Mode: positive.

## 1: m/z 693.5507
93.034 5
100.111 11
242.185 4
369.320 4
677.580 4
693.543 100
Ion formula probably C43H74NaO5+. Another ion of the same compound would help confirm this. tR 7.0 min.

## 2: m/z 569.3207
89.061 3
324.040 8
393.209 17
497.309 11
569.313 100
[M+Na]+ of C24H50O13; best candidate, uncertain: dodecaethylene glycol, OCCOCCOCCOCCOCCOCCOCCOCCOCCOCCOCCOCCO. Another ion of the same compound would help confirm this. Estimated probability 0.68. tR 0.7 min.
Fragment ions: 89.061 C4H9O2+; 393.209 C16H34NaO9+; 569.313 C24H50NaO13+ precursor

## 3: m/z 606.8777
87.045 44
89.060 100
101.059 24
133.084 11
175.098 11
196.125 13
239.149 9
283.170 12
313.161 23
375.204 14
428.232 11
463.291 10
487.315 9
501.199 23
By mass alone: 89.060 C4H9O2+, 87.045 C4H7O2+. Possible markers: 89.060 (polyethylene glycol unit). No formula scored well. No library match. tR 0.7 min.

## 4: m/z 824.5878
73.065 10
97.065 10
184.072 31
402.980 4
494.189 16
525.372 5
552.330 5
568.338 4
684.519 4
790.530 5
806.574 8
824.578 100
Likely the lipid PC 38:5;O (C46H82NO9P, [M+H]+). Estimated probability 0.71. tR 5.3 min.
Fragment ions: 73.065 C4H9O+; 97.065 C6H9O+; 184.072 C5H15NO4P+; 525.372 C30H54O5P+; 552.330 C26H51NO9P+; 568.338 C30H51NO7P+; 806.574 C46H81NO8P+ loss of H2O; 824.578 C46H83NO9P+ precursor

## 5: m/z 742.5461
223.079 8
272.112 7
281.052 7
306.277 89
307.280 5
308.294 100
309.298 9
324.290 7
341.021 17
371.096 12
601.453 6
Ion C41H77NO8P+, likely [M+H]+ of C41H76NO8P; structure open. Likely class: Glycerophospholipids. This scan alone may not settle the call. Estimated probability 0.70. tR 5.5 min.
Candidates for C41H76NO8P [M+H]+, with the chance of each: CCCCCC=CCC=CCCCCCCCC(=O)OCC(O)COP(=O)(O)OCCNC(=O)CCCCCCCCCC=CCCCCCC (0.26); other (0.74)
Fragment ions: 306.277 C20H36NO+; 308.294 C20H38NO+; 324.290 C20H38NO2+

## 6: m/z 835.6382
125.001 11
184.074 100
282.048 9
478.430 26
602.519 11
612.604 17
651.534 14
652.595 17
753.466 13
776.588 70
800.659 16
Likely the lipid PC O-40:7 (C48H84NO7P, [M+NH4]+). Estimated probability 0.74. tR 6.9 min.
Fragment ions: 125.001 C2H6O4P+; 184.074 C5H15NO4P+

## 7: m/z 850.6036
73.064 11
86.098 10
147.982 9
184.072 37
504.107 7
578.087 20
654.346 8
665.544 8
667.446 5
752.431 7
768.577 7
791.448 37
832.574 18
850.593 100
Ion formula probably C48H85NO9P+. tR 5.5 min.

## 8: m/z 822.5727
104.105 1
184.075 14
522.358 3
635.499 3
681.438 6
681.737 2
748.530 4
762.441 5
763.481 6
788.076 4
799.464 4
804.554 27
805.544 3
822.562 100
Likely the lipid PC 38:6;O (C46H80NO9P, [M+H]+). Estimated probability 0.76. tR 5.3 min.
Fragment ions: 184.075 C12H10NO+; 522.358 C26H53NO7P+; 681.438 C37H64NO8P+•; 748.530 C43H75NO7P+ loss of C3H6O2; 804.554 C46H79NO8P+ loss of H2O; 822.562 C46H81NO9P+ precursor

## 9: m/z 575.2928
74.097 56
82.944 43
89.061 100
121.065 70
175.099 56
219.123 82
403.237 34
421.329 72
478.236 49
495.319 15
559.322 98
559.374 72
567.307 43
Mass differences fit HPO3 to 495.319. By mass alone: 121.065 C8H9O+, 74.097 C4H12N+. No formula scored well. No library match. tR 3.1 min.

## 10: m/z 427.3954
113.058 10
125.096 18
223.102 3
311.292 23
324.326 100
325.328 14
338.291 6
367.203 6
[M+H]+ of C25H50N2O3; a weak lead is carboxymethyl-dimethyl-[3-(octadecanoylamino)propyl]azanium, CCCCCCCCCCCCCCCCCC(=O)NCCC[N+](C)(C)CC(=O)[O-] or something close to it. Estimated probability 0.65. tR 4.1 min.
Candidates for C25H50N2O3 [M+H]+, with the chance of each: carboxymethyl-dimethyl-[3-(octadecanoylamino)propyl]azanium, CCCCCCCCCCCCCCCCCC(=O)NCCC[N+](C)(C)CC(=O)[O-] (0.65); CC(C)CCCCCCCCCCCCCCC(=O)NCCC[N+](C)(C)CC(=O)[O-] (0.06); other (0.29)
Fragment ions: 125.096 C8H13O+; 311.292 C20H39O2+; 324.326 C21H42NO+

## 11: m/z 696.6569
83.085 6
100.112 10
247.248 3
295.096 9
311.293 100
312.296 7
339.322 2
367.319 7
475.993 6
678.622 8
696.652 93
Ion formula probably C43H86NO5+. Estimated probability 0.59. tR 7.0 min.
Candidates for C43H86NO5 [M]+, with the chance of each: 2-hydroxyethyl-methyl-bis(2-octadecanoyloxyethyl)azanium, CCCCCCCCCCCCCCCCCC(=O)OCC[N+](C)(CCO)CCOC(=O)CCCCCCCCCCCCCCCCC (0.39); other (0.61)
Fragment ions: 83.085 C6H11+; 100.112 C6H14N+; 311.293 C20H39O2+; 367.319 C23H43O3+; 696.652 C43H86NO5+ precursor

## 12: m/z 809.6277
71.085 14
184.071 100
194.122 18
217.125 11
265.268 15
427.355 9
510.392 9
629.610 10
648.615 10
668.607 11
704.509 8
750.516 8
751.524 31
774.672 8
Ion formula probably C46H86N2O7P+. This scan alone may not settle the call. tR 6.9 min.

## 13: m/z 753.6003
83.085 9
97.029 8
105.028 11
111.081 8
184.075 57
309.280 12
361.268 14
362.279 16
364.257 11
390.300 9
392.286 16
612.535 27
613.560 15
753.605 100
By mass alone: 111.081 C7H11O+, 97.029 C5H5O2+, 83.085 C6H11+. No formula scored well. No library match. tR 6.7 min.

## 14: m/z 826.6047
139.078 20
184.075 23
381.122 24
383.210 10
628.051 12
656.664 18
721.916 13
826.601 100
Ion formula probably C46H85NO9P+. tR 5.0 min.

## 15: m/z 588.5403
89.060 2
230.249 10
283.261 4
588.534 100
Ion formula probably C38H70NO3+. Estimated probability 0.57. tR 6.8 min.
Fragment ions: 230.249 C14H32NO+; 283.261 C18H35O2+; 588.534 C38H70NO3+ precursor

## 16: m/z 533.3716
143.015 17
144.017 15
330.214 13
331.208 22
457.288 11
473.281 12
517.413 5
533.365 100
Ion formula probably C26H54NaO9+. Another ion of the same compound would help confirm this. tR 7.3 min.

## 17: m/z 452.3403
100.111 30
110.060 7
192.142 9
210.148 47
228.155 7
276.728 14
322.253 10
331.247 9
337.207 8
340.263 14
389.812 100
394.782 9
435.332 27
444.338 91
By mass alone: 110.060 C6H8NO+, 100.111 C6H14N+. No formula scored well. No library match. tR 0.9 min.

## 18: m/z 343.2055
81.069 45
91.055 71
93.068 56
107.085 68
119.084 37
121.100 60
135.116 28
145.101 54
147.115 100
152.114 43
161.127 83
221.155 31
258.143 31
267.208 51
By mass alone: 145.101 C11H13+, 135.116 C10H15+, 107.085 C8H11+, 81.069 C6H9+. No formula scored well. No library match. tR 4.7 min.

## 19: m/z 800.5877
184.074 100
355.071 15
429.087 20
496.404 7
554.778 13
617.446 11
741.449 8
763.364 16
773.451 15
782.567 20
Tentatively the lipid PC 36:3;O (C44H82NO9P, [M+H]+). Estimated probability 0.69. tR 5.5 min.
Fragment ions: 184.074 C5H15NO4P+; 782.567 C44H81NO8P+ loss of H2O

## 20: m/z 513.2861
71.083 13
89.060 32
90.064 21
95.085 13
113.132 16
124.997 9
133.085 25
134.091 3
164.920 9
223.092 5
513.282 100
By mass alone: 113.132 C8H17+, 89.060 C4H9O2+. Possible markers: 89.060 (polyethylene glycol unit). No formula scored well. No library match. tR 3.5 min.

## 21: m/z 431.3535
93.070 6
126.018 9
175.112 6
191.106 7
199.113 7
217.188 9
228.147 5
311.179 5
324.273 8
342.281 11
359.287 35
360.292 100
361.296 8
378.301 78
By mass alone: 126.018 C5H4NO3+, 93.070 C7H9+. No formula scored well. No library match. tR 2.6 min.

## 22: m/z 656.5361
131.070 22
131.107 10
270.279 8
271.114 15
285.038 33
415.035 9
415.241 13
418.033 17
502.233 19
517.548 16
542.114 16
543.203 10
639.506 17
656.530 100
Mass differences fit NH3 to 639.506. By mass alone: 131.107 C7H15O2+. No formula scored well. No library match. tR 4.5 min.

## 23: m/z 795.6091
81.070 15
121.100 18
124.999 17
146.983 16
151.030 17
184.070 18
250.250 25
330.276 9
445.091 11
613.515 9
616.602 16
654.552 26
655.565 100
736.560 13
Likely the lipid SM 40:5;O3 (C45H83N2O7P, [M+H]+). Estimated probability 0.74. tR 6.8 min.
Fragment ions: 81.070 C6H9+; 616.602 C41H78NO2+; 736.560 C43H79NO6P+ loss of C2H5NO

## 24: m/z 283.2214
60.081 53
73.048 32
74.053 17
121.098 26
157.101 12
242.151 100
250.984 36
By mass alone: 60.081 C3H10N+. No formula scored well. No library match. tR 3.5 min.

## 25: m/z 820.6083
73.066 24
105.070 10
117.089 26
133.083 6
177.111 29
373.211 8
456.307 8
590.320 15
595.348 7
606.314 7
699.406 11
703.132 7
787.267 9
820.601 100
Ion formula probably C40H86NO15+. This scan alone may not settle the call. tR 3.3 min.

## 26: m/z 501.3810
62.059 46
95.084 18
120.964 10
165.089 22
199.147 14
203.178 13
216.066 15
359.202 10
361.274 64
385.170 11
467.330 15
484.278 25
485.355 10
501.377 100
Ion formula probably C26H54NaO7+. Another ion of the same compound would help confirm this. tR 3.3 min.

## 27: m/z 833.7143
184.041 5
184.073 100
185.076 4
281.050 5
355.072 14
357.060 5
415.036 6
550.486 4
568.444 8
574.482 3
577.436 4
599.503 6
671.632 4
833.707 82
Tentatively the lipid PC O-39:1 (C47H94NO7P, [M+NH4]+). Estimated probability 0.57. tR 7.1 min.
Fragment ions: 184.073 C5H15NO4P+; 833.707 C47H98N2O7P+ precursor

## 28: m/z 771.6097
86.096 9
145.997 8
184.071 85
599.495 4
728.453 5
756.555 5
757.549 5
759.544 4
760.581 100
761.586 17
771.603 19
Ion formula probably C43H84N2O7P+. This scan alone may not settle the call. Some main peaks are unassigned, so the spectrum may be mixed. tR 6.5 min.

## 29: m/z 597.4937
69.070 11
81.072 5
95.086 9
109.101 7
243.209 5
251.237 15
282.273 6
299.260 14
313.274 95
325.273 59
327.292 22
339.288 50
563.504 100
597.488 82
By mass alone: 109.101 C8H13+, 95.086 C7H11+, 69.070 C5H9+. No formula scored well. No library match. tR 6.9 min.

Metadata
MS platform: 6560 Q-TOF LC/MS
Study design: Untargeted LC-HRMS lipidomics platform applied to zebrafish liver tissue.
Preparation in this study: Lipid extraction of zebrafish liver; LC-MS/MS on an Agilent 6560 ion mobility Q-TOF, MS2 acquisition of pooled QC samples.
Run type: pooled QC
Project: Lipidomics of zebrafish liver tissues
MassIVE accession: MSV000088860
